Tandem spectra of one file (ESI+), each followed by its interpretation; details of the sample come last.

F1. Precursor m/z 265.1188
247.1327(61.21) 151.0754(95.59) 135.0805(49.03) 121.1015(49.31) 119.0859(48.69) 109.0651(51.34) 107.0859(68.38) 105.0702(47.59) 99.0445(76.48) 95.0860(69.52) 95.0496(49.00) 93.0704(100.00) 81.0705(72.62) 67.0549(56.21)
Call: Tentative composition C13H17N2O4+. A better scan would help confirm this. Eluted at 344 s.
Assigned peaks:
67.0549 = C5H7+
81.0705 = C6H9+
93.0704 = C7H9+
95.0496 = C6H7O+
95.0860 = C7H11+
99.0445 = C5H7O2+
105.0702 = C8H9+
107.0859 = C8H11+
109.0651 = C7H9O+
119.0859 = C9H11+
121.1015 = C9H13+
135.0805 = C9H11O+
151.0754 = C9H11O2+
Structure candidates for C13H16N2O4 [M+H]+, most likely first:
Phenylacetylglutamine, NC(=O)CCC(NC(=O)Cc1ccccc1)C(=O)O 0.18
none of these 0.82

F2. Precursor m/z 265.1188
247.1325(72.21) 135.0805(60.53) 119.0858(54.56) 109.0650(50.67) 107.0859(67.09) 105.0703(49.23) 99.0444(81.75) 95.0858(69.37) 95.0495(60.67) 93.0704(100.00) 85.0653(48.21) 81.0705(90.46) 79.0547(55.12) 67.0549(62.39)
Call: Tentative composition C13H17N2O4+. A better scan would help confirm this. Eluted at 346 s.
Assigned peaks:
67.0549 = C5H7+
79.0547 = C6H7+
81.0705 = C6H9+
85.0653 = C5H9O+
93.0704 = C7H9+
95.0495 = C6H7O+
95.0858 = C7H11+
99.0444 = C5H7O2+
105.0703 = C8H9+
107.0859 = C8H11+
109.0650 = C7H9O+
119.0858 = C9H11+
135.0805 = C9H11O+
Structure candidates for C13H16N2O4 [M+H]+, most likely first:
Phenylacetylglutamine, NC(=O)CCC(NC(=O)Cc1ccccc1)C(=O)O 0.18
none of these 0.82

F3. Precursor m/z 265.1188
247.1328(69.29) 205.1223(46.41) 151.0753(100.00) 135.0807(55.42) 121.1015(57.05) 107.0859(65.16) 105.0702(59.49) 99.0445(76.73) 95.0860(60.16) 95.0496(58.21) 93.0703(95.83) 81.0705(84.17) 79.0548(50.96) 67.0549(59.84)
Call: The ion is C13H17N2O4+. A better scan would help confirm this. Eluted at 343 s.
Assigned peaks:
67.0549 = C5H7+
79.0548 = C6H7+
81.0705 = C6H9+
93.0703 = C7H9+
95.0496 = C6H7O+
95.0860 = C7H11+
99.0445 = C5H7O2+
105.0702 = C8H9+
107.0859 = C8H11+
121.1015 = C9H13+
135.0807 = C9H11O+
151.0753 = C9H11O2+

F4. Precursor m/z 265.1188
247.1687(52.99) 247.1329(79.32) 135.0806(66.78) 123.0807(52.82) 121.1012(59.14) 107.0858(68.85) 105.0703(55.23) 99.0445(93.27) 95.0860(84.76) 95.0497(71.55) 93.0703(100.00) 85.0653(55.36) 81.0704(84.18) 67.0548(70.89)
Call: Tentative composition C13H17N2O4+. A better scan would help confirm this. Eluted at 348 s.
Assigned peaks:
67.0548 = C5H7+
81.0704 = C6H9+
85.0653 = C5H9O+
93.0703 = C7H9+
95.0497 = C6H7O+
95.0860 = C7H11+
99.0445 = C5H7O2+
105.0703 = C8H9+
107.0858 = C8H11+
121.1012 = C9H13+
123.0807 = C8H11O+
135.0806 = C9H11O+
Structure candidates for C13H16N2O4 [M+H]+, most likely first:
Phenylacetylglutamine, NC(=O)CCC(NC(=O)Cc1ccccc1)C(=O)O 0.18
none of these 0.82

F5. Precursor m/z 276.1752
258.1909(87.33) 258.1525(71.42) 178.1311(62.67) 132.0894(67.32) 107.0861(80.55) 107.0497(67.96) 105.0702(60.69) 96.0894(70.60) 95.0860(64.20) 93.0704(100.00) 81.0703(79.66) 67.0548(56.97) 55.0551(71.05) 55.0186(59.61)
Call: The ion is C20H22N+. A better scan would help confirm this. Eluted at 348 s.

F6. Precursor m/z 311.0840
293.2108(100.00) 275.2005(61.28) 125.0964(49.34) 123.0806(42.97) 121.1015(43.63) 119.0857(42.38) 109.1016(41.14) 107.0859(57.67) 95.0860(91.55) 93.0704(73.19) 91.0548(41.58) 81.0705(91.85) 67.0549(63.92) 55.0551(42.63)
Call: Small ions: 119.0857 C9H11+, 109.1016 C8H13+, 107.0859 C8H11+, 95.0860 C7H11+, 93.0704 C7H9+, 91.0548 C7H7+, 81.0705 C6H9+, 67.0549 C5H7+, 55.0551 C4H7+. Commonly read as 91.0548 (benzyl or tropylium), though other structures fit. Eluted at 345 s.

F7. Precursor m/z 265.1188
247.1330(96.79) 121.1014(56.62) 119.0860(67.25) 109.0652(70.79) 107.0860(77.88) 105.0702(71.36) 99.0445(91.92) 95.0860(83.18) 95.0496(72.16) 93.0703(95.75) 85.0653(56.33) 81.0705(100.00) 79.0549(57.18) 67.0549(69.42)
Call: Tentative composition C13H17N2O4+. A better scan would help confirm this. Eluted at 350 s.
Assigned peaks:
67.0549 = C5H7+
79.0549 = C6H7+
81.0705 = C6H9+
85.0653 = C5H9O+
93.0703 = C7H9+
95.0496 = C6H7O+
95.0860 = C7H11+
99.0445 = C5H7O2+
105.0702 = C8H9+
107.0860 = C8H11+
109.0652 = C7H9O+
119.0860 = C9H11+
121.1014 = C9H13+
Structure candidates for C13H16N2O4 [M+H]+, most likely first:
Phenylacetylglutamine, NC(=O)CCC(NC(=O)Cc1ccccc1)C(=O)O 0.18
none of these 0.82

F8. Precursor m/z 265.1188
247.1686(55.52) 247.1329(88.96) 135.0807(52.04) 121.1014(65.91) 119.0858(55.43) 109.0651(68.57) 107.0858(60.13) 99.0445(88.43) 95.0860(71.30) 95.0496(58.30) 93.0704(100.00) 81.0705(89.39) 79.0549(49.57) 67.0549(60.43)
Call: Tentative composition C13H17N2O4+. A better scan would help confirm this. Eluted at 350 s.
Assigned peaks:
67.0549 = C5H7+
79.0549 = C6H7+
81.0705 = C6H9+
93.0704 = C7H9+
95.0496 = C6H7O+
95.0860 = C7H11+
99.0445 = C5H7O2+
107.0858 = C8H11+
109.0651 = C7H9O+
119.0858 = C9H11+
121.1014 = C9H13+
135.0807 = C9H11O+
Structure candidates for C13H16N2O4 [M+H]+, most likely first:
Phenylacetylglutamine, NC(=O)CCC(NC(=O)Cc1ccccc1)C(=O)O 0.18
none of these 0.82

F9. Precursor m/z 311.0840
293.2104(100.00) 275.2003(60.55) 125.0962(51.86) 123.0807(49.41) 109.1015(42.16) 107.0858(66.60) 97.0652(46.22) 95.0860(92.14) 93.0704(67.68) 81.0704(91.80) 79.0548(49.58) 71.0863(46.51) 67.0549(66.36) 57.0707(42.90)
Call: Small ions: 109.1015 C8H13+, 107.0858 C8H11+, 95.0860 C7H11+, 93.0704 C7H9+, 81.0704 C6H9+, 79.0548 C6H7+, 71.0863 C5H11+, 67.0549 C5H7+, 57.0707 C4H9+. Eluted at 346 s.

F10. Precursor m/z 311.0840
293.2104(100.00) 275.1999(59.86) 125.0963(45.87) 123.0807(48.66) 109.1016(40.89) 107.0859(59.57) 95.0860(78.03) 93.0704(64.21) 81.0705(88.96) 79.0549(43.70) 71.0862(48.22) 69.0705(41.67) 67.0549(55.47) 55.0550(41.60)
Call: Small ions: 109.1016 C8H13+, 107.0859 C8H11+, 95.0860 C7H11+, 93.0704 C7H9+, 81.0705 C6H9+, 79.0549 C6H7+, 71.0862 C5H11+, 69.0705 C5H9+, 67.0549 C5H7+, 55.0550 C4H7+. Eluted at 347 s.

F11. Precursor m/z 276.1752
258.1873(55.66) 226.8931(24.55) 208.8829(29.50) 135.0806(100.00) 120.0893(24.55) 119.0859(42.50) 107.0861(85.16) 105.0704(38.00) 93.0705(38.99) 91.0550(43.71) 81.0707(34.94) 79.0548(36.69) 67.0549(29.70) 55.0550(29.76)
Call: The ion is C20H22N+. A better scan would help confirm this. Eluted at 344 s.

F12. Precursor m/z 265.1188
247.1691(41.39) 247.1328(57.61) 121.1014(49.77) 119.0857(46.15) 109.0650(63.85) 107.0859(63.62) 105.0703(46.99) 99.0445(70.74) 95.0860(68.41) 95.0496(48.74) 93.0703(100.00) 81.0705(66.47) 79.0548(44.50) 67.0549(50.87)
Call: Tentative composition C13H17N2O4+. A better scan would help confirm this. Eluted at 349 s.
Assigned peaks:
67.0549 = C5H7+
79.0548 = C6H7+
81.0705 = C6H9+
93.0703 = C7H9+
95.0496 = C6H7O+
95.0860 = C7H11+
99.0445 = C5H7O2+
105.0703 = C8H9+
107.0859 = C8H11+
109.0650 = C7H9O+
119.0857 = C9H11+
121.1014 = C9H13+
Structure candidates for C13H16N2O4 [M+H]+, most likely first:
Phenylacetylglutamine, NC(=O)CCC(NC(=O)Cc1ccccc1)C(=O)O 0.18
none of these 0.82

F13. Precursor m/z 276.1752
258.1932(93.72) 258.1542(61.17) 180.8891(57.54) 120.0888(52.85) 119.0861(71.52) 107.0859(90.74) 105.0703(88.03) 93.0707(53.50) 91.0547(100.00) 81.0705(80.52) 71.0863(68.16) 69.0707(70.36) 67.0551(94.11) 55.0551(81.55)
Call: The ion is C20H22N+. A better scan would help confirm this. Eluted at 347 s.
Assigned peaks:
55.0551 = C4H7+
67.0551 = C5H7+
69.0707 = C5H9+
71.0863 = C5H11+
81.0705 = C6H9+
91.0547 = C7H7+
93.0707 = C7H9+
105.0703 = C8H9+
107.0859 = C8H11+
119.0861 = C9H11+

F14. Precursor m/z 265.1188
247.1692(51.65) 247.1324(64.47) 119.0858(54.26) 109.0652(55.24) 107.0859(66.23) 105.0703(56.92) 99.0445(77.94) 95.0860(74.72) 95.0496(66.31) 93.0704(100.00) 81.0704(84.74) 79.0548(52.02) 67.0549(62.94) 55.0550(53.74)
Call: Tentative composition C13H17N2O4+. A better scan would help confirm this. Eluted at 347 s.
Assigned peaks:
55.0550 = C4H7+
67.0549 = C5H7+
79.0548 = C6H7+
81.0704 = C6H9+
93.0704 = C7H9+
95.0496 = C6H7O+
95.0860 = C7H11+
99.0445 = C5H7O2+
105.0703 = C8H9+
107.0859 = C8H11+
109.0652 = C7H9O+
119.0858 = C9H11+
Structure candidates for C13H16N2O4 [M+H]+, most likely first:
Phenylacetylglutamine, NC(=O)CCC(NC(=O)Cc1ccccc1)C(=O)O 0.18
none of these 0.82

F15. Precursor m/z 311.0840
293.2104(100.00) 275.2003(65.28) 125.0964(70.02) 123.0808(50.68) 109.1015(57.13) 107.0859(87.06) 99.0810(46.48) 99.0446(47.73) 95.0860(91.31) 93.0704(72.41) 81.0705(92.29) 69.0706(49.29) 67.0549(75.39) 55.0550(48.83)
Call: Small ions: 109.1015 C8H13+, 107.0859 C8H11+, 99.0810 C6H11O+, 95.0860 C7H11+, 93.0704 C7H9+, 81.0705 C6H9+, 69.0706 C5H9+, 67.0549 C5H7+, 55.0550 C4H7+. Eluted at 344 s.

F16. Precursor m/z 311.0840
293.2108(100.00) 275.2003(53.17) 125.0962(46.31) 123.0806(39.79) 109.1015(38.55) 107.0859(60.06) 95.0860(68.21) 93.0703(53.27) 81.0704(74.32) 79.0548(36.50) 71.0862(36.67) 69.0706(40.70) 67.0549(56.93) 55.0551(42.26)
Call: Small ions: 109.1015 C8H13+, 107.0859 C8H11+, 95.0860 C7H11+, 93.0703 C7H9+, 81.0704 C6H9+, 79.0548 C6H7+, 71.0862 C5H11+, 69.0706 C5H9+, 67.0549 C5H7+, 55.0551 C4H7+. Eluted at 348 s.

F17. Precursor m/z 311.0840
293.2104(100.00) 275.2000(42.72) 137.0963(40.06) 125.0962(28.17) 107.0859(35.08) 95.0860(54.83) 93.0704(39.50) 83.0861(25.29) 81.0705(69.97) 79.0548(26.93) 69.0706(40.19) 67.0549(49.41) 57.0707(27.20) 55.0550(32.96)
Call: Small ions: 107.0859 C8H11+, 95.0860 C7H11+, 93.0704 C7H9+, 83.0861 C6H11+, 81.0705 C6H9+, 79.0548 C6H7+, 69.0706 C5H9+, 67.0549 C5H7+, 57.0707 C4H9+, 55.0550 C4H7+. Eluted at 350 s.

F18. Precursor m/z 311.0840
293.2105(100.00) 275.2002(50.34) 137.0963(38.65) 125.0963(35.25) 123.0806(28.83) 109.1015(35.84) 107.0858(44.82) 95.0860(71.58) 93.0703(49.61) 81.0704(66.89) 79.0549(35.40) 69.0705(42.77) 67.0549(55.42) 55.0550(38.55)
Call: Small ions: 109.1015 C8H13+, 107.0858 C8H11+, 95.0860 C7H11+, 93.0703 C7H9+, 81.0704 C6H9+, 79.0549 C6H7+, 69.0705 C5H9+, 67.0549 C5H7+, 55.0550 C4H7+. Eluted at 349 s.

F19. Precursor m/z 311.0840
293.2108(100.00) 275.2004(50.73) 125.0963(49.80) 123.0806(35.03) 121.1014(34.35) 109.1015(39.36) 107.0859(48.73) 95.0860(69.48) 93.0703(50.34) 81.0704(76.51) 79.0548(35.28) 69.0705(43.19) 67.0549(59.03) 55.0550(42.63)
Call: Small ions: 109.1015 C8H13+, 107.0859 C8H11+, 95.0860 C7H11+, 93.0703 C7H9+, 81.0704 C6H9+, 79.0548 C6H7+, 69.0705 C5H9+, 67.0549 C5H7+, 55.0550 C4H7+. Eluted at 349 s.

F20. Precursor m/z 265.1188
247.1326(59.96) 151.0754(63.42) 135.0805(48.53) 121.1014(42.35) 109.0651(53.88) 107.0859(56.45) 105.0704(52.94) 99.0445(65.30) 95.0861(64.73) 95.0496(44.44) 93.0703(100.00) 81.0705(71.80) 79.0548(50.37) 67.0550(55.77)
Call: Tentative composition C13H17N2O4+. A better scan would help confirm this. Eluted at 345 s.
Assigned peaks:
67.0550 = C5H7+
79.0548 = C6H7+
81.0705 = C6H9+
93.0703 = C7H9+
95.0496 = C6H7O+
95.0861 = C7H11+
99.0445 = C5H7O2+
105.0704 = C8H9+
107.0859 = C8H11+
109.0651 = C7H9O+
121.1014 = C9H13+
135.0805 = C9H11O+
151.0754 = C9H11O2+
Structure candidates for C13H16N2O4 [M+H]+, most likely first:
Phenylacetylglutamine, NC(=O)CCC(NC(=O)Cc1ccccc1)C(=O)O 0.18
none of these 0.82

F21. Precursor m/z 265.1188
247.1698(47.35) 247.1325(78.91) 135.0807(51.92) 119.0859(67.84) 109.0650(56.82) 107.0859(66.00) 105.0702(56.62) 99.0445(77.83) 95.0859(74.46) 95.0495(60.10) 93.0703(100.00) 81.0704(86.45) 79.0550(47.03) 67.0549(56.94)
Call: Tentative composition C13H17N2O4+. A better scan would help confirm this. Eluted at 349 s.
Assigned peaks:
67.0549 = C5H7+
79.0550 = C6H7+
81.0704 = C6H9+
93.0703 = C7H9+
95.0495 = C6H7O+
95.0859 = C7H11+
99.0445 = C5H7O2+
105.0702 = C8H9+
107.0859 = C8H11+
109.0650 = C7H9O+
119.0859 = C9H11+
135.0807 = C9H11O+
Structure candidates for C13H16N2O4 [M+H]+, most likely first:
Phenylacetylglutamine, NC(=O)CCC(NC(=O)Cc1ccccc1)C(=O)O 0.18
none of these 0.82

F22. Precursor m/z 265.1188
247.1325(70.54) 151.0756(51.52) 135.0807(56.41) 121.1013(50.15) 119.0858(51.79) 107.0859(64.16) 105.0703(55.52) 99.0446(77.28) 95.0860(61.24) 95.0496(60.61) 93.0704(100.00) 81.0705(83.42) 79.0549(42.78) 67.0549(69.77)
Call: Tentative composition C13H17N2O4+. A better scan would help confirm this. Eluted at 345 s.
Assigned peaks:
67.0549 = C5H7+
79.0549 = C6H7+
81.0705 = C6H9+
93.0704 = C7H9+
95.0496 = C6H7O+
95.0860 = C7H11+
99.0446 = C5H7O2+
105.0703 = C8H9+
107.0859 = C8H11+
119.0858 = C9H11+
121.1013 = C9H13+
135.0807 = C9H11O+
151.0756 = C9H11O2+
Structure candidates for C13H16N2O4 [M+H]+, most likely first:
Phenylacetylglutamine, NC(=O)CCC(NC(=O)Cc1ccccc1)C(=O)O 0.18
none of these 0.82

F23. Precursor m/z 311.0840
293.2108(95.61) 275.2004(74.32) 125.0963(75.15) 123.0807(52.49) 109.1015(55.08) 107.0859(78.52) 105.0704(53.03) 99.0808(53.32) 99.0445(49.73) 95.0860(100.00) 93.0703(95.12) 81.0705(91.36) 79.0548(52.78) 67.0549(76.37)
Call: Small ions: 109.1015 C8H13+, 107.0859 C8H11+, 105.0704 C8H9+, 95.0860 C7H11+, 93.0703 C7H9+, 81.0705 C6H9+, 79.0548 C6H7+, 67.0549 C5H7+. Eluted at 344 s.

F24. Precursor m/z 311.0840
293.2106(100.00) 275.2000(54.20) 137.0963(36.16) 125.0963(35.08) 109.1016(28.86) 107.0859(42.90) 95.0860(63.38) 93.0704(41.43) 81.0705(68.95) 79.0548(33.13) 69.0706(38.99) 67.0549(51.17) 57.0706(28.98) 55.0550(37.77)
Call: Small ions: 109.1016 C8H13+, 107.0859 C8H11+, 95.0860 C7H11+, 93.0704 C7H9+, 81.0705 C6H9+, 79.0548 C6H7+, 69.0706 C5H9+, 67.0549 C5H7+, 57.0706 C4H9+, 55.0550 C4H7+. Eluted at 351 s.

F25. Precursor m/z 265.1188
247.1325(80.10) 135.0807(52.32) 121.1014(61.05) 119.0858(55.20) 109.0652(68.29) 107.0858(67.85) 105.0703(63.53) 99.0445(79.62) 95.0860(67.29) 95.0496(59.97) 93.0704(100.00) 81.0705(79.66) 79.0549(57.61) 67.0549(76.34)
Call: Tentative composition C13H17N2O4+. A better scan would help confirm this. Eluted at 347 s.
Assigned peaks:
67.0549 = C5H7+
79.0549 = C6H7+
81.0705 = C6H9+
93.0704 = C7H9+
95.0496 = C6H7O+
95.0860 = C7H11+
99.0445 = C5H7O2+
105.0703 = C8H9+
107.0858 = C8H11+
109.0652 = C7H9O+
119.0858 = C9H11+
121.1014 = C9H13+
135.0807 = C9H11O+
Structure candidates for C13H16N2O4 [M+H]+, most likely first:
Phenylacetylglutamine, NC(=O)CCC(NC(=O)Cc1ccccc1)C(=O)O 0.18
none of these 0.82

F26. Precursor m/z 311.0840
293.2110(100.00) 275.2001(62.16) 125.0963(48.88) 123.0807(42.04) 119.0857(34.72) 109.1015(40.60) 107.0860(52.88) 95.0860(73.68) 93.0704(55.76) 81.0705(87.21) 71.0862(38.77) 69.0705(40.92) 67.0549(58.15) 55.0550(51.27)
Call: Small ions: 119.0857 C9H11+, 109.1015 C8H13+, 107.0860 C8H11+, 95.0860 C7H11+, 93.0704 C7H9+, 81.0705 C6H9+, 71.0862 C5H11+, 69.0705 C5H9+, 67.0549 C5H7+, 55.0550 C4H7+. Eluted at 348 s.

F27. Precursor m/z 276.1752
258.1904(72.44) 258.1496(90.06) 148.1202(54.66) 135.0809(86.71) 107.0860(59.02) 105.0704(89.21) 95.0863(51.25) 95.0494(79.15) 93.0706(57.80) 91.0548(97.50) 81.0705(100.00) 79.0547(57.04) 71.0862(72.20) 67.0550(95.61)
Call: The ion is C20H22N+. A better scan would help confirm this. Eluted at 347 s.
Assigned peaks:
67.0550 = C5H7+
71.0862 = C5H11+
79.0547 = C6H7+
81.0705 = C6H9+
91.0548 = C7H7+
93.0706 = C7H9+
95.0863 = C7H11+
105.0704 = C8H9+
107.0860 = C8H11+

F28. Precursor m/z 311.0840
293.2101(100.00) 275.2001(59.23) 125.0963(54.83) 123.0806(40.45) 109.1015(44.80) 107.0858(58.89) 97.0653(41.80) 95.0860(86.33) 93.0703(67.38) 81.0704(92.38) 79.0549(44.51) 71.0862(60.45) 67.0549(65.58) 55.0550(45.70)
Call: Small ions: 109.1015 C8H13+, 107.0858 C8H11+, 95.0860 C7H11+, 93.0703 C7H9+, 81.0704 C6H9+, 79.0549 C6H7+, 71.0862 C5H11+, 67.0549 C5H7+, 55.0550 C4H7+. Eluted at 346 s.

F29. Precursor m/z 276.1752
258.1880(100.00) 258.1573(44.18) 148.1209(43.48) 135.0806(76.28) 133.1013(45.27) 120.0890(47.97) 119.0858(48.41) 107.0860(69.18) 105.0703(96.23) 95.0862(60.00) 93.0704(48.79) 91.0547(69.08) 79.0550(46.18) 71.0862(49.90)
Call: The ion is C20H22N+. A better scan would help confirm this. Eluted at 345 s.

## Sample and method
Source given for the study: chemicals
MS platform: Q Exactive Plus
Sample metadata: dose: 0.00001 uM; time: 45 min; setting: Metal surface; material: hydroxybupropion
Data set: Swabbing Project Massive Documents data
MassIVE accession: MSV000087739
